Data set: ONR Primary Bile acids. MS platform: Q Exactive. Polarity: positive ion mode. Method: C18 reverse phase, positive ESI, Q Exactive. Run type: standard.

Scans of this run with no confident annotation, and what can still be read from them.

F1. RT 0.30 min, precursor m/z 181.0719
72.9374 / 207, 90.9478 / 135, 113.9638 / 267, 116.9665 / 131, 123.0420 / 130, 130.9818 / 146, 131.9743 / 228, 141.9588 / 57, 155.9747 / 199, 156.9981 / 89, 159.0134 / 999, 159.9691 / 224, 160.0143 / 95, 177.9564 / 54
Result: Ion formula probably C7H9N4O2+. This spectrum alone may not be enough to confirm it. Much of the strong signal is not assigned to this ion.

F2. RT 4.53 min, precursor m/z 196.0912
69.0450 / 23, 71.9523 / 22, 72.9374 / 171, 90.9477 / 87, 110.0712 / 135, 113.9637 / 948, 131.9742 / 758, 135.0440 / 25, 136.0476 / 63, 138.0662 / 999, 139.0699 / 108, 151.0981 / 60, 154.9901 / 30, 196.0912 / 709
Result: Probably not a sample metabolite as such: iron adduct ion, FeC10H20+. Estimated probability 0.54.

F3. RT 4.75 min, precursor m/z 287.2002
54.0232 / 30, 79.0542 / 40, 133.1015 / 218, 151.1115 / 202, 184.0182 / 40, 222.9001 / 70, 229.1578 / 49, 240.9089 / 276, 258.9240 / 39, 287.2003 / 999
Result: No formula scored well. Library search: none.

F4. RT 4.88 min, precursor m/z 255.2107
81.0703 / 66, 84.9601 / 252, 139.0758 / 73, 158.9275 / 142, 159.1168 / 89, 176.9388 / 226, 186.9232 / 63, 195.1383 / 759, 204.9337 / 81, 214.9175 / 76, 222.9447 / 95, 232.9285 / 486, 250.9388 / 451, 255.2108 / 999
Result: The ion is C19H27+. A better scan would help confirm this. Much of the strong signal is not assigned to this ion.

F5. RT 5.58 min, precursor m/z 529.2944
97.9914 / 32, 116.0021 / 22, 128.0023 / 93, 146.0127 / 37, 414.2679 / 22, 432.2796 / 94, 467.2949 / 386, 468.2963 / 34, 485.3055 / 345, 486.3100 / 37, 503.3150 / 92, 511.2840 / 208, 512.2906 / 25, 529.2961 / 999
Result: Losses from the precursor: H2O to 511.2840, CO2 to 485.3055. No formula scored well. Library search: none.

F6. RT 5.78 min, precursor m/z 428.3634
119.0065 / 21, 149.0690 / 22, 188.9586 / 25, 373.0361 / 27, 410.3532 / 321 "C27H44N3+ loss of H2O", 410.9128 / 23, 411.3545 / 31, 428.3634 / 999 "C27H46N3O+ (precursor)"
Result: Ion formula probably C27H46N3O+. Estimated probability 0.65.

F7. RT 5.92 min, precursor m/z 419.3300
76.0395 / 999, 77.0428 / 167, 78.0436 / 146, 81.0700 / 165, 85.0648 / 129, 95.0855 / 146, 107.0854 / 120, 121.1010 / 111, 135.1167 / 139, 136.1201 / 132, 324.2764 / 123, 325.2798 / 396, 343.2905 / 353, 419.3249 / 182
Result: No formula scored well. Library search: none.

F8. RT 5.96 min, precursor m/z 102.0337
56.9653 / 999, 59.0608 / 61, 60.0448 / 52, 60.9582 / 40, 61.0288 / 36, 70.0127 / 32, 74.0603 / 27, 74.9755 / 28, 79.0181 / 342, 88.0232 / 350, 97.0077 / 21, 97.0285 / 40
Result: No formula scored well. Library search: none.

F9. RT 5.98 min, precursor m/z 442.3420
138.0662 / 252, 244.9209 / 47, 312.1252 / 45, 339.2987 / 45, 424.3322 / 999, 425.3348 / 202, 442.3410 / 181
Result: Losses from the precursor: H2O to 424.3322. Candidate ion formulas, none certain: C27H44N3O2+, score 0.42; C23H50NNaO3P+, score 0.11. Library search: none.

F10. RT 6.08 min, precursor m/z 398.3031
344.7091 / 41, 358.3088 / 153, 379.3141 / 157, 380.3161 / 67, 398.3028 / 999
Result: The ion is C24H41NNaO2+. This ion alone may not settle the call.

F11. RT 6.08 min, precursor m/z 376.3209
81.0701 / 320 "C6H9+", 95.0855 / 346 "C7H11+", 109.1012 / 382 "C8H13+", 121.1007 / 346 "C9H13+", 135.1168 / 538 "C10H15+", 147.1169 / 295 "C11H15+", 149.1322 / 458 "C11H17+", 161.1327 / 323 "C12H17+", 163.1478 / 306 "C12H19+", 177.1273 / 378 "C12H17O+", 189.1637 / 276 "C14H21+", 323.2730 / 805 "C24H35+ loss of 2 H2O + NH3", 341.2838 / 960 "C24H37O+ loss of H2O + NH3", 358.3101 / 999 "C24H40NO+ loss of H2O"
Result: Tentatively CC(CCC(N)=O)C1CCC2C3CCC4CC(O)CCC4(C)C3CCC12C or a related isomer (C24H41NO2, [M+H]+). Class: Steroids and steroid derivatives. Estimated probability 0.52.
Candidates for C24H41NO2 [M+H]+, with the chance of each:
- CC(CCC(N)=O)C1CCC2C3CCC4CC(O)CCC4(C)C3CCC12C (0.36)
- CC(CCC(N)=O)C1CCC2C3C(O)CC4CCCCC4(C)C3CCC12C (0.13)
- none of these (0.51)

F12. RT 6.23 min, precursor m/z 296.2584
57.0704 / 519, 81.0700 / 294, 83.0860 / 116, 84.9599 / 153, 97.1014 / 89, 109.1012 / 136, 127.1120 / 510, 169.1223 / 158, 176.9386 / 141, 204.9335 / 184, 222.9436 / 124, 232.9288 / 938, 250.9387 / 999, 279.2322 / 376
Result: Ion formula probably C18H34NO2+. Much of the strong signal is not assigned to this ion.

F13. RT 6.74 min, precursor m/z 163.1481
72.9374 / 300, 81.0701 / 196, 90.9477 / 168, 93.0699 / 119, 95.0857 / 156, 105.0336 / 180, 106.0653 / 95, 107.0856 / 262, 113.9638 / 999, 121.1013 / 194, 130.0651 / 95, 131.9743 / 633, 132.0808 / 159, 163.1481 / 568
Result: The ion is C12H19+. A better scan would help confirm this. Much of the strong signal is not assigned to this ion.

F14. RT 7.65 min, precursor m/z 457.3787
72.0811 / 102 "C4H10N+", 82.0653 / 290 "C5H8N+", 92.0284 / 72, 99.0917 / 991 "C5H11N2+", 122.9381 / 64, 283.1129 / 87, 319.9470 / 78, 323.2761 / 156, 341.2857 / 91, 342.0309 / 88, 439.3687 / 420 "C29H47N2O+ loss of H2O", 457.3784 / 999 "C29H49N2O2+ (precursor)"
Result: Ion formula probably C29H49N2O2+. Estimated probability 0.78.

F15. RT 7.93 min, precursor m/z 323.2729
81.0702 / 54 "C6H9+", 109.1008 / 68 "C8H13+", 121.1015 / 50 "C9H13+", 159.1164 / 90 "C12H15+", 161.1317 / 51 "C12H17+", 163.1119 / 106, 187.1485 / 73 "C14H19+", 212.0402 / 49, 213.1639 / 95 "C16H21+", 227.1799 / 92 "C17H23+ loss of C7H12", 236.8541 / 48, 237.9243 / 52, 276.8545 / 63, 323.2732 / 999 "C24H35+ (precursor)"
Result: Ion formula probably C24H35+. This ion alone may not settle the call. Estimated probability 0.67.

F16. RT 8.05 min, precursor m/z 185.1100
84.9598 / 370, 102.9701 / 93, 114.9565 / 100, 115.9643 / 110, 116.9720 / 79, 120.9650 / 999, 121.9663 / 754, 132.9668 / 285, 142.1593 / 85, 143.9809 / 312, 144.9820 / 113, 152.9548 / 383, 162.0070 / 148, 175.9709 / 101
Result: Reads as inorganic or metal-containing ion. A better scan would help confirm this. Estimated probability 0.78.

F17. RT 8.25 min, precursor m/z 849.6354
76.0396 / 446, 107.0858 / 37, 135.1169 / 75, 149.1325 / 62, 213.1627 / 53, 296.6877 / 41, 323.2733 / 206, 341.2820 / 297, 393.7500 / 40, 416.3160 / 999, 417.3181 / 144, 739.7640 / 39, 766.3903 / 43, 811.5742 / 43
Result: No formula scored well. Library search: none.

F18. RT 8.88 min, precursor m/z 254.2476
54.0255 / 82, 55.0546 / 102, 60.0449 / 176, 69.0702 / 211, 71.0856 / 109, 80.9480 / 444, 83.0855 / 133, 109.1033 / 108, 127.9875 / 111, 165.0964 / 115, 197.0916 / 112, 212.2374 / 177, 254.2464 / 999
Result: Losses from the precursor: C2H2O to 212.2374. No formula scored well. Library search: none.

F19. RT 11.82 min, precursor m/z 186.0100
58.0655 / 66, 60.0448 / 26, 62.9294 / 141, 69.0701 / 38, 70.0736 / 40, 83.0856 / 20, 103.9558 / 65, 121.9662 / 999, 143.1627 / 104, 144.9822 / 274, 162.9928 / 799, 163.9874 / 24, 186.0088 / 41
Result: Reads as inorganic or metal-containing ion. Estimated probability 0.80.

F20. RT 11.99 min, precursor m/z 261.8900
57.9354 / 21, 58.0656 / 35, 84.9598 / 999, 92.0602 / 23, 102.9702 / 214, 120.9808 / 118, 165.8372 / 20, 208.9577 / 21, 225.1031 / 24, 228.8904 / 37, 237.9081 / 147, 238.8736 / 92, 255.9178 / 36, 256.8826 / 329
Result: Reads as inorganic or metal-containing ion. Estimated probability 0.80.

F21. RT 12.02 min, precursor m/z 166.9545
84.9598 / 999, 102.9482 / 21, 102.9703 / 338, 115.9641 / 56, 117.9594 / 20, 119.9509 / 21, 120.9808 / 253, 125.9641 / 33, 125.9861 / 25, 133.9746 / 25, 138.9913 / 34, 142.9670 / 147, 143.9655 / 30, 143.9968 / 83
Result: Reads as inorganic or metal-containing ion. Estimated probability 0.80.
